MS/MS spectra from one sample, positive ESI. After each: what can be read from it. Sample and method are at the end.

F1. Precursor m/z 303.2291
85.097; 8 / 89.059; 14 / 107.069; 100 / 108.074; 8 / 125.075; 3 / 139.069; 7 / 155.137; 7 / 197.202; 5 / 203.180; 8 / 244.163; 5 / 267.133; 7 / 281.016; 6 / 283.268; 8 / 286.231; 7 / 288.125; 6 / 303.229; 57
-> Composition C18H32NaO2+; not identified further. Another ion of the same compound would help confirm this. Much of the strong signal is not assigned to this ion. Eluted at 448 s.

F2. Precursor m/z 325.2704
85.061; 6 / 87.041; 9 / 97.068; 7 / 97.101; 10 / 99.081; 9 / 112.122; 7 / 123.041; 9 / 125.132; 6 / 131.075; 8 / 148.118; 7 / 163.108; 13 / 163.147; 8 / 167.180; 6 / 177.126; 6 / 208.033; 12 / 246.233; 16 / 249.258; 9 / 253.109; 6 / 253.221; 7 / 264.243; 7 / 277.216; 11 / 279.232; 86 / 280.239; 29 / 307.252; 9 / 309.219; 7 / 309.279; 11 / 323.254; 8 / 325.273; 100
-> Ion C20H37O3+, likely [M+H]+ of C20H36O3; structure open. A better scan would help confirm this. Eluted at 450 s.
Peak assignments: 97.101 C7H13+; 99.081 C6H11O+; 125.132 C9H17+; 163.147 C12H19+; 167.180 C12H23+; 177.126 C12H17O+; 249.258 C18H33+; 277.216 C18H29O2+; 279.232 C18H31O2+; 325.273 C20H37O3+ (precursor)

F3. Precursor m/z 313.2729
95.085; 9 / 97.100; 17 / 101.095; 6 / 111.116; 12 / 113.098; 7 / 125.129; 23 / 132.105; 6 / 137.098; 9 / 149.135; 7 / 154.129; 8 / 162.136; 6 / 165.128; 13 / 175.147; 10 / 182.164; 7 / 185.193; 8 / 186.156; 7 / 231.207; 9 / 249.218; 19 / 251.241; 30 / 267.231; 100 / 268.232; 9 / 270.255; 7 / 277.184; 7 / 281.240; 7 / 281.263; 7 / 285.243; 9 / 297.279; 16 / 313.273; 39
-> Tentative composition C19H37O3+. Eluted at 451 s.
Peak assignments: 95.085 C7H11+; 101.095 C6H13O+; 111.116 C8H15+; 165.128 C11H17O+; 267.231 C17H31O2+; 285.243 C17H33O3+; 313.273 C19H37O3+ (precursor)

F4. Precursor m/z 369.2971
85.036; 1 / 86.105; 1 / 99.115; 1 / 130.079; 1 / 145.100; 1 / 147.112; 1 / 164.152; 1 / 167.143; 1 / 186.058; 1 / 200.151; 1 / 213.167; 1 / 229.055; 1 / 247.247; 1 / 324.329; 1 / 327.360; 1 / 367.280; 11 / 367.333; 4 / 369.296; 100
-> Tentative composition C22H41O4+. A better scan would help confirm this. Eluted at 447 s.

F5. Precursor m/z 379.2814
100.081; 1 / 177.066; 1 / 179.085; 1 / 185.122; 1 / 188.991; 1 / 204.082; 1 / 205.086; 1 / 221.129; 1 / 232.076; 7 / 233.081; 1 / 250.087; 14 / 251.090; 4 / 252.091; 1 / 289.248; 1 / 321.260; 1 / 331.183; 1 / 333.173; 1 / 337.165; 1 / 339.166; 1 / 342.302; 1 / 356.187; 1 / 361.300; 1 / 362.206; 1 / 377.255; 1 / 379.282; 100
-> Composition C21H40NaO4+; not identified further. Another ion of the same compound would help confirm this. Eluted at 442 s.

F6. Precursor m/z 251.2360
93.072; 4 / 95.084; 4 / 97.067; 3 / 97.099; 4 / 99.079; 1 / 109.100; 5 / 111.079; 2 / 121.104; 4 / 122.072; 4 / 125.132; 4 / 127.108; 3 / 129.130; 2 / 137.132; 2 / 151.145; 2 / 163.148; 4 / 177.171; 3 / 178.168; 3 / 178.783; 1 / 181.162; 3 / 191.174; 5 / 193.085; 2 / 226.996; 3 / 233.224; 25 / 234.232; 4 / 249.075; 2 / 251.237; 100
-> Ion C17H31O+, likely [M+H]+ of C17H30O; structure open. Eluted at 451 s.

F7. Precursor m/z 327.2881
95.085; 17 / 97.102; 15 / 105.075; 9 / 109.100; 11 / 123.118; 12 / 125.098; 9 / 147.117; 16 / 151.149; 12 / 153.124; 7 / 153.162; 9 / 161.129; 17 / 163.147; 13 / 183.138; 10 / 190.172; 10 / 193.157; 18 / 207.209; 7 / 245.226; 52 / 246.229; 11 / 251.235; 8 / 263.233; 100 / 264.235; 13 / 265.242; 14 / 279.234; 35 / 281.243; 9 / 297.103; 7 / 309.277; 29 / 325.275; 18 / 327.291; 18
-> Composition C20H39O3+; not identified further. Eluted at 456 s.

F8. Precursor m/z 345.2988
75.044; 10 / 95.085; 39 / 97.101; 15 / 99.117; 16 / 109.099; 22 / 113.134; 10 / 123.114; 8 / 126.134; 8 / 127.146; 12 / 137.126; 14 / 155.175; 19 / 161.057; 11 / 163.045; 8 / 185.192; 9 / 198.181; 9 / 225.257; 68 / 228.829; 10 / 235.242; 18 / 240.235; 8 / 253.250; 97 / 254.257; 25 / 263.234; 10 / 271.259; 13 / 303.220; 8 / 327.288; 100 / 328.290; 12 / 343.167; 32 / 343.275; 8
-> Likely the lipid MG 17:0 (C20H40O4, [M+H]+). Eluted at 449 s.
Peak assignments: 75.044 C3H7O2+; 95.085 C7H11+; 97.101 C7H13+; 99.117 C7H15+; 225.257 C16H33+; 235.242 C17H31+; 263.234 C18H31O+; 327.288 C20H39O3+

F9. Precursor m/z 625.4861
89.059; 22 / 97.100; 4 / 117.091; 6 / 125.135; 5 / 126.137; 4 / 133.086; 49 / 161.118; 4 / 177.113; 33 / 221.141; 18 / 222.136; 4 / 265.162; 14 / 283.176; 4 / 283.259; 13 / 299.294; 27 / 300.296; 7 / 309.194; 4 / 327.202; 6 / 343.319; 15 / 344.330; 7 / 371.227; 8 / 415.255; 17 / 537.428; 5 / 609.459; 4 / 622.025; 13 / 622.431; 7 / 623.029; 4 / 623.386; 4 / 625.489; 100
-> [M+H]+ of C33H68O10; a weak lead is CCCCCCCCCCCCCCCOCCOCCOCCOCCOCCOCCOCCOCCOCCO or something close to it. Class: Organooxygen compounds. Eluted at 459 s.
Peak assignments: 89.059 C4H9O2+; 117.091 C6H13O2+; 133.086 C6H13O3+; 161.118 C8H17O3+; 177.113 C8H17O4+; 283.176 C12H27O7+; 299.294 C19H39O2+; 327.202 C14H31O8+; 343.319 C21H43O3+; 371.227 C16H35O9+; 415.255 C18H39O10+; 609.459 C32H65O10+; 625.489 C33H69O10+ (precursor)
Possible structures for C33H68O10 [M+H]+ (probability): CCCCCCCCCCCCCCCOCCOCCOCCOCCOCCOCCOCCOCCOCCO 0.34; other 0.66

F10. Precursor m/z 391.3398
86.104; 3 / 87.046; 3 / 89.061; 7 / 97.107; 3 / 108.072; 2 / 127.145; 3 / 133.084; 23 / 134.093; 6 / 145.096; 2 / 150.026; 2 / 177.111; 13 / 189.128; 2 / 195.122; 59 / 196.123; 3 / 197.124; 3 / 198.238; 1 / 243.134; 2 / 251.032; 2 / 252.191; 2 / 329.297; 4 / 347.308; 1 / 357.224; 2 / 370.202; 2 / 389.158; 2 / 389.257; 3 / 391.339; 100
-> Ion C22H47O5+, likely [M+H]+ of C22H46O5; structure open. Class: Organooxygen compounds. A better scan would help confirm this. Eluted at 446 s.
Peak assignments: 195.122 C8H19O5+; 391.339 C22H47O5+ (precursor)
Possible structures for C22H46O5 [M+H]+ (probability): 2-[2-[2-(2-tetradecoxyethoxy)ethoxy]ethoxy]ethanol, CCCCCCCCCCCCCCOCCOCCOCCOCCO 0.47; other 0.53

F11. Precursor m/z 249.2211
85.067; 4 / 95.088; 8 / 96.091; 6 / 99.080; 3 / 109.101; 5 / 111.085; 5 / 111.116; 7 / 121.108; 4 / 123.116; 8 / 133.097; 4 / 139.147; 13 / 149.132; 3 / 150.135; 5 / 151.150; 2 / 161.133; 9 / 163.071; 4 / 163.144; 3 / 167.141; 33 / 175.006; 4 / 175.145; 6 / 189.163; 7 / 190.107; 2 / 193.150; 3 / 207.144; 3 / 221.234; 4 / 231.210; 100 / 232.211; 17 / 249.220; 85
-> Ion C17H29O+, likely [M+H]+ of C17H28O; structure open. Eluted at 444 s.
Peak assignments: 109.101 C8H13+; 111.116 C8H15+; 123.116 C9H15+; 139.147 C10H19+; 161.133 C12H17+; 189.163 C14H21+; 231.210 C17H27+; 249.220 C17H29O+ (precursor)

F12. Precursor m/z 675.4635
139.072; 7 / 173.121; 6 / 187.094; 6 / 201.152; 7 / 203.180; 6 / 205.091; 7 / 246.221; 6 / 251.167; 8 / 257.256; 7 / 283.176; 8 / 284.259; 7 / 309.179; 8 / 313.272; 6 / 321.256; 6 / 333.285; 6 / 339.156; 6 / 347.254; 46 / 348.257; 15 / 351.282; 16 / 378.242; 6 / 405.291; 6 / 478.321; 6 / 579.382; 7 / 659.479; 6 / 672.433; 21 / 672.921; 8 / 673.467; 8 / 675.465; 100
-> Tentative composition C34H68NaO11+. Another ion of the same compound would help confirm this. Eluted at 458 s.

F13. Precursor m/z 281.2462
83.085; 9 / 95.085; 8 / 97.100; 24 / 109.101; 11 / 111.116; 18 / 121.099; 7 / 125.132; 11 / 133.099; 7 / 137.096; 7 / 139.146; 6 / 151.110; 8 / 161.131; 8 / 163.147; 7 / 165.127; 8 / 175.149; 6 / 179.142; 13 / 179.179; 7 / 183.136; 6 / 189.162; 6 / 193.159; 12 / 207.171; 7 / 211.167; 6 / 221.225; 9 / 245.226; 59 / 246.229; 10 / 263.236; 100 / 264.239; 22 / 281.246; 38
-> Ion C18H33O2+, likely [M+H]+ of C18H32O2; structure open. Class: Fatty Acyls. Eluted at 450 s.
Peak assignments: 83.085 C6H11+; 95.085 C7H11+; 97.100 C7H13+; 109.101 C8H13+; 111.116 C8H15+; 125.132 C9H17+; 137.096 C9H13O+; 163.147 C12H19+; 165.127 C11H17O+; 179.142 C12H19O+; 179.179 C13H23+; 183.136 C11H19O2+; 193.159 C13H21O+; 211.167 C13H23O2+; 221.225 C16H29+; 245.226 C18H29+; 263.236 C18H31O+; 281.246 C18H33O2+ (precursor)

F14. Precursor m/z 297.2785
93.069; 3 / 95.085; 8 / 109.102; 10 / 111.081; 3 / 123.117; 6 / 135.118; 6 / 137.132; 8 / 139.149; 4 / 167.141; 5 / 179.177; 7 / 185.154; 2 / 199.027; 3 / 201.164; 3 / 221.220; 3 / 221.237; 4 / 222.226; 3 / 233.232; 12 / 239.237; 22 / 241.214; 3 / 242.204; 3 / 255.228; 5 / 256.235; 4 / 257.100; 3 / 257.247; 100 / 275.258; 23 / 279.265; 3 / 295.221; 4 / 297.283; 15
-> Ion C19H37O2+, likely [M+H]+ of C19H36O2; structure open. Eluted at 452 s.
Peak assignments: 95.085 C7H11+; 109.102 C8H13+; 123.117 C9H15+; 135.118 C10H15+; 137.132 C10H17+; 239.237 C16H31O+; 257.247 C16H33O2+
Possible structures for C19H36O2 [M+H]+ (probability): prop-2-enyl hexadecanoate, C=CCOC(=O)CCCCCCCCCCCCCCC 0.15; cyclopropyl 2-hexyldecanoate, CCCCCCCCC(CCCCCC)C(=O)OC1CC1 0.08; cyclopropyl hexadecanoate, CCCCCCCCCCCCCCCC(=O)OC1CC1 0.07; other 0.70

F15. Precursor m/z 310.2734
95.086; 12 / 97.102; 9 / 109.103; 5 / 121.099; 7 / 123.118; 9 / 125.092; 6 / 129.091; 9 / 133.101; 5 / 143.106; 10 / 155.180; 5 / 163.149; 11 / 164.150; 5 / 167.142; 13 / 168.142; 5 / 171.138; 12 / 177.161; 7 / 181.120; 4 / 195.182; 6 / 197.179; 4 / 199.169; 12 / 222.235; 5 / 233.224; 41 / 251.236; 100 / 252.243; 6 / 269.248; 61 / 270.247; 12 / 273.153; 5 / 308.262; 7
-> Composition C19H36NO2+; not identified further. A better scan would help confirm this. Eluted at 452 s.
Peak assignments: 95.086 C7H11+; 97.102 C7H13+; 129.091 C7H13O2+; 133.101 C10H13+; 143.106 C8H15O2+; 155.180 C11H23+; 163.149 C12H19+; 167.142 C11H19O+; 171.138 C10H19O2+; 199.169 C12H23O2+; 233.224 C17H29+; 251.236 C17H31O+; 269.248 C17H33O2+

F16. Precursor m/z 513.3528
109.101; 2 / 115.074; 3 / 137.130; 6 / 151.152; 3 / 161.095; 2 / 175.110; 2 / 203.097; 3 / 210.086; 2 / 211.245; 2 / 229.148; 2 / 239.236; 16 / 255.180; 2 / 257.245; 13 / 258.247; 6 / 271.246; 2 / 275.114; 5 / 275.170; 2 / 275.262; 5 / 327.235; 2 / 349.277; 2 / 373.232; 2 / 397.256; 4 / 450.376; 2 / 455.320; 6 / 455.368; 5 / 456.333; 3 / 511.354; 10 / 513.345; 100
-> By mass alone: 109.101 C8H13+. No confident formula. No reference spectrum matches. Eluted at 455 s.

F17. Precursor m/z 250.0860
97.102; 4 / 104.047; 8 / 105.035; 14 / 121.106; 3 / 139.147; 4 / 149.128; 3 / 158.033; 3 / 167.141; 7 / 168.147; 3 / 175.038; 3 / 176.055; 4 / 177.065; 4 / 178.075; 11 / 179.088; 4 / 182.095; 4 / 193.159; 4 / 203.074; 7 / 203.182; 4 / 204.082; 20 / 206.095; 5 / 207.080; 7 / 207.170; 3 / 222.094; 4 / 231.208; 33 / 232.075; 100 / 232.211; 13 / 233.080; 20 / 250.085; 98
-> Tentative composition C16H12NO2+. A better scan would help confirm this. Eluted at 442 s.

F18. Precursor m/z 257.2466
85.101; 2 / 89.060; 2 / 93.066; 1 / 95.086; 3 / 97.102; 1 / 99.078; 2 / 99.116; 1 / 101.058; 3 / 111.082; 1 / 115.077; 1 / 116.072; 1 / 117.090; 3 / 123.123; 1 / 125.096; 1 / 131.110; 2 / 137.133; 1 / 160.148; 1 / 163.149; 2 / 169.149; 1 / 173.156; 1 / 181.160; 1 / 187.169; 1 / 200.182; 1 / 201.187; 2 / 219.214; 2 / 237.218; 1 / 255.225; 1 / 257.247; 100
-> Composition C16H33O2+; not identified further. Eluted at 456 s.

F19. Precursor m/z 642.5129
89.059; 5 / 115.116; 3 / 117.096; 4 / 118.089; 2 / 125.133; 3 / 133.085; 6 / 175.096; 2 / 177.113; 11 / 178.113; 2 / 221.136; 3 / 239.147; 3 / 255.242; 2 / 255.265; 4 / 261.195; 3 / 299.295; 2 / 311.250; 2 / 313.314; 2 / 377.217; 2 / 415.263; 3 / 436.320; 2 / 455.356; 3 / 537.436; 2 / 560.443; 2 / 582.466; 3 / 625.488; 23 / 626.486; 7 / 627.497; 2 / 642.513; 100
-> Composition C33H72NO10+; not identified further. A better scan would help confirm this. Eluted at 458 s.
Peak assignments: 89.059 C4H9O2+; 125.133 C9H17+; 133.085 C6H13O3+; 175.096 C8H15O4+; 177.113 C8H17O4+; 239.147 C10H23O6+; 299.295 C19H39O2+; 537.436 C29H61O8+; 625.488 C33H69O10+; 626.486 C32H68NO10+; 642.513 C33H72NO10+ (precursor)

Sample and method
Species: Homo sapiens
Instrument: maXis
Study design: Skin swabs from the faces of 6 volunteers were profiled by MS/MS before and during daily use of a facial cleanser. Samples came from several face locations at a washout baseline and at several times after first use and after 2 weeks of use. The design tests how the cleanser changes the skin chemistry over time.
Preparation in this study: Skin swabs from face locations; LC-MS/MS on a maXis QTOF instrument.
Material: facial skin swab
Time: day 14, 88 hours after use
Treatment: Colgate facial cleanser
Title: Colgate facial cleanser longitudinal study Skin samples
